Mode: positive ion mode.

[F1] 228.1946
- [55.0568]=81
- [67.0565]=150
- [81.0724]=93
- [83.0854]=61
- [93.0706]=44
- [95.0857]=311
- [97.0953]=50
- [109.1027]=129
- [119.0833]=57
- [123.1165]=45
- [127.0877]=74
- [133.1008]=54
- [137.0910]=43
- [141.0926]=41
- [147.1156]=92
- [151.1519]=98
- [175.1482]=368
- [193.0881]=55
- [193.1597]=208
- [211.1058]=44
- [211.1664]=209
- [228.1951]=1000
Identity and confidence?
Ion formula C13H26NO2+; adduct and structure open. This scan alone may not settle the call. Observed at 198 s.

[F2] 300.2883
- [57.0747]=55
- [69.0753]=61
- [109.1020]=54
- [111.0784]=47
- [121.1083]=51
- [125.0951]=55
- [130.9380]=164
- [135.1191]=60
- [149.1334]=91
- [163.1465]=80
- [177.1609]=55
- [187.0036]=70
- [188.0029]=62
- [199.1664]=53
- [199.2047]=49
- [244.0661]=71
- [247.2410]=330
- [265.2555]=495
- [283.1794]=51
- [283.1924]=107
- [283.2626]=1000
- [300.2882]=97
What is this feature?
Ion formula probably C18H38NO2+. This scan alone may not settle the call. Estimated probability 0.86. Observed at 186 s.
Ranked candidates for C18H37NO2 [M+H]+: 18-aminooctadecanoic acid, NCCCCCCCCCCCCCCCCCC(=O)O, p=0.06; not listed, p=0.94
Annotated peaks: 125.0951 = C8H13O+ (loss of C10H25NO); 199.2047 = C13H27O+ (loss of C5H11NO); 247.2410 = C18H31+ (loss of 2 H2O + NH3); 283.2626 = C18H35O2+ (loss of NH3); 300.2882 = precursor

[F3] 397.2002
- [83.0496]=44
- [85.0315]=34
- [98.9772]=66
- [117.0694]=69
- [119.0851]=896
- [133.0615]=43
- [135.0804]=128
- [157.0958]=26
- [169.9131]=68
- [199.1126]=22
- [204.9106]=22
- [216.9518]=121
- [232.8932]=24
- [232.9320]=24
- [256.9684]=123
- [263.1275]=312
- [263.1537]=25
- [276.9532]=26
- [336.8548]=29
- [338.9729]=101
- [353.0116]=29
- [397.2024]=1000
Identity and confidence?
Tentative formulas, best first: C24H29O5+ (42% of fragment height). If right, neutral C24H28O5, [M+H]+. If C24H29O5+: assigned ions: 263.1275 C15H19O4+, 135.0804 C9H11O+, 119.0851 C9H11+, 117.0694 C9H9+, 83.0496 C5H7O+. Observed at 183 s.

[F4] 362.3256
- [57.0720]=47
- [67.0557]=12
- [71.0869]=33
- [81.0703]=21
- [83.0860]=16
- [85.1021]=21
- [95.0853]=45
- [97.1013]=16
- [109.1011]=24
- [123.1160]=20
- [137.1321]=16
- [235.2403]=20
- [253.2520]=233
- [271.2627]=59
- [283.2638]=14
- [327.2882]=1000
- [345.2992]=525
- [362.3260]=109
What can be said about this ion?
Probably MG 17:0, C20H40O4, as [M+NH4]+. Estimated probability 0.83. Observed at 189 s.
Annotated peaks: 95.0853 = C7H11+; 253.2520 = C17H33O+ (loss of C3H11NO3); 271.2627 = C17H35O2+ (loss of C3H9NO2); 327.2882 = C20H39O3+ (loss of H2O + NH3); 345.2992 = C20H41O4+ (loss of NH3); 362.3260 = precursor

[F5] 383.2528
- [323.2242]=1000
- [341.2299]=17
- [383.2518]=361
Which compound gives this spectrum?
Ion formula probably C20H40KO4+. This ion alone may not settle the call. Much of the strong signal is not assigned to this ion. Observed at 191 s.

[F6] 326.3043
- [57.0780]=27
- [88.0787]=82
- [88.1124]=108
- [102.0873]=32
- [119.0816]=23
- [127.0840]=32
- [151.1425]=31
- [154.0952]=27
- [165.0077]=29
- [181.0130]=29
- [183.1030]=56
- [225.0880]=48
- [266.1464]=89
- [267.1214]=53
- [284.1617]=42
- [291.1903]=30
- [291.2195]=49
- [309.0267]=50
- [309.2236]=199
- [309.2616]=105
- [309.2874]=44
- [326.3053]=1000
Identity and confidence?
Ion formula probably C20H40NO2+. Observed at 186 s.

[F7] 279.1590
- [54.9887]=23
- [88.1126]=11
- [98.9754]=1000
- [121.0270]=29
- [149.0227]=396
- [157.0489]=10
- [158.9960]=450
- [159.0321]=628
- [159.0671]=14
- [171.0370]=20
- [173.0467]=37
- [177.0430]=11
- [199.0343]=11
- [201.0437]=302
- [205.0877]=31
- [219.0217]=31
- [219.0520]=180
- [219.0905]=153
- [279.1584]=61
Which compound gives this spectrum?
Likely calcium adduct ion: CaC10H27N2O4+. Estimated probability 0.73. Observed at 188 s.

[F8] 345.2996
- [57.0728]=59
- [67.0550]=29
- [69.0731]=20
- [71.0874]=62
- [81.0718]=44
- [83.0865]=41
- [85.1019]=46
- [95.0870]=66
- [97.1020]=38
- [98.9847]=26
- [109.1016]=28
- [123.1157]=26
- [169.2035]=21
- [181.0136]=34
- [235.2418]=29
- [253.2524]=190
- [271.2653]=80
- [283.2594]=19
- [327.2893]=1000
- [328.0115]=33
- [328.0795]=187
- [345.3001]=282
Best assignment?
C20H41O4+; most likely C20H40O4 as [M+H]+. No structure assigned. Likely class: Glycerolipids. This scan alone may not settle the call. Estimated probability 0.84. Observed at 189 s.
Annotated peaks: 85.1019 = C6H13+; 253.2524 = C17H33O+ (loss of C3H8O3); 327.2893 = C20H39O3+ (loss of H2O); 345.3001 = precursor

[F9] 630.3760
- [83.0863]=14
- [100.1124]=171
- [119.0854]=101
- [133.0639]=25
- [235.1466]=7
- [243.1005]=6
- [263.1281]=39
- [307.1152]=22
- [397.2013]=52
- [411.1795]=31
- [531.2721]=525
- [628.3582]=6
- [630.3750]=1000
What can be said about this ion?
Small ions: 119.0854 C9H11+, 100.1124 C6H14N+. Tentative formulas, best first: C32H57NO9P+ (96% of fragment height). Observed at 185 s.

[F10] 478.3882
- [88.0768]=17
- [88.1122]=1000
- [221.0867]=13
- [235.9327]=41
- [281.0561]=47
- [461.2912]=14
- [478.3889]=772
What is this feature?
Ion formula probably C29H52NO4+. Estimated probability 0.85. Observed at 182 s.
Annotated peaks: 88.1122 = C5H14N+; 478.3889 = precursor

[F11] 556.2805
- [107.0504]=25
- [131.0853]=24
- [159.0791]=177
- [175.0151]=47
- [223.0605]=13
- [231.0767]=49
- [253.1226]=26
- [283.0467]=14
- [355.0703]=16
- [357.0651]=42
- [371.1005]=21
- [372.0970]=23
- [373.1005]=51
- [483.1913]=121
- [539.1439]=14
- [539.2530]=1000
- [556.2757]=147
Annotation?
Neutral losses: NH3 to 539.2530. Tentative formulas, best first: C30H39FN3O6+ (87% of fragment height). Observed at 177 s.

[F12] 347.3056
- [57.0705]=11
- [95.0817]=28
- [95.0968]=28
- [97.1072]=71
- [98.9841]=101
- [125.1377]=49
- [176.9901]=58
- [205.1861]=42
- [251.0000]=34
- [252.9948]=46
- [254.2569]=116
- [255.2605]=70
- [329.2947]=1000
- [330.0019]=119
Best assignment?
Neutral losses: H2O to 329.2947. Tentative formulas, best first: C22H39N2O+ (27% of fragment height). If right, neutral C22H38N2O, [M+H]+. Observed at 194 s.

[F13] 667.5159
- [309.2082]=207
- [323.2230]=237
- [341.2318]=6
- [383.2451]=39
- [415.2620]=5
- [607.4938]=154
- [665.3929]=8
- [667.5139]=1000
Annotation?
Neutral losses: C2H4O2 to 607.4938. Tentative formulas, best first: C38H72N2O5P+ (95% of fragment height). Observed at 192 s.

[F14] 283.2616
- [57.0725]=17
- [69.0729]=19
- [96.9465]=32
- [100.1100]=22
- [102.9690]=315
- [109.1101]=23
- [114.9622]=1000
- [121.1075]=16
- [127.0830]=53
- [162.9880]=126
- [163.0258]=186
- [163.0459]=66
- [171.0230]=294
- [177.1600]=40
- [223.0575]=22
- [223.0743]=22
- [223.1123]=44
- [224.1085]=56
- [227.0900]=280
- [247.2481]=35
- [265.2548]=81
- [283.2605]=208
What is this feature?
Ion formula probably C18H35O2+. Much of the strong signal is not assigned to this ion. Observed at 188 s.

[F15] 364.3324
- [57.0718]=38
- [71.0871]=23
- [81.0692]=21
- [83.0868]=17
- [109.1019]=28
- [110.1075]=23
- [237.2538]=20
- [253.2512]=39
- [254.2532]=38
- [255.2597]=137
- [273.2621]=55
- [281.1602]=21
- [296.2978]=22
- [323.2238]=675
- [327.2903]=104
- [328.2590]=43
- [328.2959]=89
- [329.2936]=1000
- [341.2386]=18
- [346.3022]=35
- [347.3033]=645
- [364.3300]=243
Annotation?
Ion formula probably C20H44NO4+. What was isolated is the M+2 isotope of that ion. Observed at 194 s.

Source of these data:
Source given for the study: Homo sapiens
Data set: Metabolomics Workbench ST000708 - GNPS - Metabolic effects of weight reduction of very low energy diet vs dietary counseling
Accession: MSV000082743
